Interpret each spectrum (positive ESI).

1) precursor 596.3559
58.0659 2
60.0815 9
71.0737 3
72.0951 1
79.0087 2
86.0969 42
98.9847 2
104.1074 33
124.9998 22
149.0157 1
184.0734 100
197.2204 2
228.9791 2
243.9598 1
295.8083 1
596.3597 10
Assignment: Likely the lipid PC 20:1;O2 (C28H54NO10P, [M+H]+). Estimated probability 0.80. RT 6.8 min.
Peaks:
m/z 60.0815 C3H10N+
m/z 86.0969 C5H12N+
m/z 104.1074 C5H14NO+
m/z 124.9998 C2H6O4P+
m/z 184.0734 C5H15NO4P+
m/z 596.3597 C28H55NO10P+ precursor

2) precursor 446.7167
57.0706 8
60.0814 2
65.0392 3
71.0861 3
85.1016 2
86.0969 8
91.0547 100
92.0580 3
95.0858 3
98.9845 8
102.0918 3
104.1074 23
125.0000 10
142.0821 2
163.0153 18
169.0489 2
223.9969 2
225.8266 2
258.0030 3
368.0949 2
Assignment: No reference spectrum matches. No formula scored well. Fragments with one fitting formula: 104.1074 C5H14NO+, 91.0547 C7H7+, 86.0969 C5H12N+, 57.0706 C4H9+. Often a marker: 104.1074 (choline), 91.0547 (benzyl or tropylium); isomers are possible. RT 7.2 min.

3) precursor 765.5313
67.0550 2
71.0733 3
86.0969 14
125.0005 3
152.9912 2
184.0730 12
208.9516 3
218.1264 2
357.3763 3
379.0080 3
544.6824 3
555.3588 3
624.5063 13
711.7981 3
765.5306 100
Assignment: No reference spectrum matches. No formula scored well. Fragments with one fitting formula: 86.0969 C5H12N+, 67.0550 C5H7+. RT 8.0 min.

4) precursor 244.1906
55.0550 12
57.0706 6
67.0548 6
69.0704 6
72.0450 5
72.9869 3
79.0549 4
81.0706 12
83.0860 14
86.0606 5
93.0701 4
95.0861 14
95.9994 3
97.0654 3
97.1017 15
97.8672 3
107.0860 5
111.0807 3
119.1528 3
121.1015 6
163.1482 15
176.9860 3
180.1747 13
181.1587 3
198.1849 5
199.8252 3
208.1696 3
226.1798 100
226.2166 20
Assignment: Ion C13H26NO3+, likely [M+H]+ of C13H25NO3; structure open. RT 8.9 min.

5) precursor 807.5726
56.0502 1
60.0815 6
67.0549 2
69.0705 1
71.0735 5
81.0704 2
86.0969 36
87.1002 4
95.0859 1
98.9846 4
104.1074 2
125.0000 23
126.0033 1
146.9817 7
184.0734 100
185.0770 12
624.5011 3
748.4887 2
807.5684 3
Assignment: Likely the lipid PC 38:6 (C46H80NO8P, [M+H]+). What was isolated is the M+1 isotope of that ion. Estimated probability 0.76. RT 9.0 min.

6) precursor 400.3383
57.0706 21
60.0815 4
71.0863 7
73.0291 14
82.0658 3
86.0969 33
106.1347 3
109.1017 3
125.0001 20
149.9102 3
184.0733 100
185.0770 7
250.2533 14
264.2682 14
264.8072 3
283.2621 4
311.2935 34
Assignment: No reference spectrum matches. No formula scored well. Fragments with one fitting formula: 86.0969 C5H12N+, 73.0291 C3H5O2+, 71.0863 C5H11+, 57.0706 C4H9+. RT 9.3 min.

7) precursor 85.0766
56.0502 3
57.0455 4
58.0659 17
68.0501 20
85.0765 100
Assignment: Ion C4H9N2+, likely [M+H]+ of C4H8N2; structure open. Estimated probability 0.71. RT 9.9 min.
Peaks:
m/z 56.0502 C3H6N+ loss of CH3N
m/z 57.0455 C2H5N2+ loss of C2H4
m/z 58.0659 C3H8N+ loss of HCN
m/z 68.0501 C4H6N+ loss of NH3
m/z 85.0765 C4H9N2+ precursor
Structure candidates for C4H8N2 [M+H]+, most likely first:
4-aminobutanenitrile, N#CCCCN (11%)
2-methylpropane-1,3-diimine, CC(C=N)C=N (4%)
not listed (85%)

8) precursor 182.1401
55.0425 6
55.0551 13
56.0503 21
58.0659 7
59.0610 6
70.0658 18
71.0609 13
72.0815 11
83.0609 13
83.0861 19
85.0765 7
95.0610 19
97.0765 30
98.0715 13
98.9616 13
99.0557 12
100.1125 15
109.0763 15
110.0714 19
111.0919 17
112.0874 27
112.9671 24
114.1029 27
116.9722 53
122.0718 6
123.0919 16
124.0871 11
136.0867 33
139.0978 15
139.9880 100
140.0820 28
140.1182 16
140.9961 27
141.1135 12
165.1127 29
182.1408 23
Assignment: Tentative composition C8H16N5+. Estimated probability 0.69. RT 10.1 min.
Peaks:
m/z 55.0551 C4H7+ loss of C4H9N5
m/z 56.0503 C3H6N+ loss of C5H10N4
m/z 58.0659 C3H8N+ loss of C5H8N4
m/z 59.0610 C2H7N2+ loss of C6H9N3
m/z 70.0658 C4H8N+ loss of C4H8N4
m/z 71.0609 C3H7N2+ loss of C5H9N3
m/z 72.0815 C4H10N+ loss of C4H6N4
m/z 83.0609 C4H7N2+ loss of C4H9N3
m/z 85.0765 C4H9N2+ loss of C4H7N3
m/z 95.0610 C5H7N2+ loss of C3H9N3
m/z 97.0765 C5H9N2+ loss of C3H7N3
m/z 98.0715 C4H8N3+ loss of C4H8N2
m/z 100.1125 C6H14N+ loss of C2H2N4
m/z 109.0763 C6H9N2+ loss of C2H7N3
m/z 110.0714 C5H8N3+ loss of C3H8N2
m/z 111.0919 C6H11N2+ loss of C2H5N3
m/z 112.0874 C5H10N3+ loss of C3H6N2
m/z 114.1029 C5H12N3+ loss of C3H4N2
m/z 122.0718 C6H8N3+ loss of C2H8N2
m/z 123.0919 C7H11N2+ loss of CH5N3
m/z 124.0871 C6H10N3+ loss of C2H6N2
m/z 136.0867 C7H10N3+ loss of CH6N2
m/z 139.0978 C6H11N4+ loss of C2H5N
m/z 140.1182 C7H14N3+ loss of CH2N2
m/z 141.1135 C6H13N4+ loss of C2H3N
m/z 182.1408 C8H16N5+ precursor

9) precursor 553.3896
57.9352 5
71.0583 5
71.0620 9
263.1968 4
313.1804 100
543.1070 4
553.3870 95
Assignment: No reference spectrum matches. Tentative formulas, best first: C35H53O5+, score 0.18. RT 10.2 min.

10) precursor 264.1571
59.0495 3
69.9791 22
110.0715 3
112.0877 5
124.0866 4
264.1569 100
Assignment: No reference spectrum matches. No formula scored well. Fragments with one fitting formula: 59.0495 C3H7O+. RT 11.7 min.

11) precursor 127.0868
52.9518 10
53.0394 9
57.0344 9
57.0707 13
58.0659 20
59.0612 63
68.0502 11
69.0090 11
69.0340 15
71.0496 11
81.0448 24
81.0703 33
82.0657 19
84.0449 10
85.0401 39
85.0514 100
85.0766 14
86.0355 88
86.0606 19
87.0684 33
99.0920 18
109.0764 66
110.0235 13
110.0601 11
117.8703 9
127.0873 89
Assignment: Composition C6H11N2O+; not identified further. Estimated probability 0.94. RT 12.1 min.
Peaks:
m/z 53.0394 C4H5+ loss of C2H6N2O
m/z 57.0344 C3H5O+ loss of C3H6N2
m/z 57.0707 C4H9+ loss of C2H2N2O
m/z 58.0659 C3H8N+ loss of C3H3NO
m/z 59.0612 C2H7N2+ loss of C4H4O
m/z 68.0502 C4H6N+ loss of C2H5NO
m/z 69.0090 C2HN2O+ loss of C4H10
m/z 69.0340 C4H5O+ loss of C2H6N2
m/z 71.0496 C4H7O+ loss of C2H4N2
m/z 81.0448 C4H5N2+ loss of C2H6O
m/z 82.0657 C5H8N+ loss of CH3NO
m/z 84.0449 C4H6NO+ loss of C2H5N
m/z 85.0401 C3H5N2O+ loss of C3H6
m/z 85.0766 C4H9N2+ loss of C2H2O
m/z 86.0606 C4H8NO+ loss of C2H3N
m/z 99.0920 C5H11N2+ loss of CO
m/z 109.0764 C6H9N2+ loss of H2O
m/z 110.0601 C6H8NO+ loss of NH3
m/z 127.0873 C6H11N2O+ precursor

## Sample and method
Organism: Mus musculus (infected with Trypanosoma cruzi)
Mass spectrometer: Q Exactive
Study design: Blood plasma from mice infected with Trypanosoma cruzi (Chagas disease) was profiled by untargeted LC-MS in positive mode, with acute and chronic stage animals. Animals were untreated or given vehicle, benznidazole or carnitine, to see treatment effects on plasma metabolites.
Run details: treatment: vehicle; health: acute Chagas disease; extract: methanol (100%); material: blood plasma; method: polar C18, positive mode, Q Exactive; latitude and longitude as deposited: 35.19 N, 97.44 W
Title: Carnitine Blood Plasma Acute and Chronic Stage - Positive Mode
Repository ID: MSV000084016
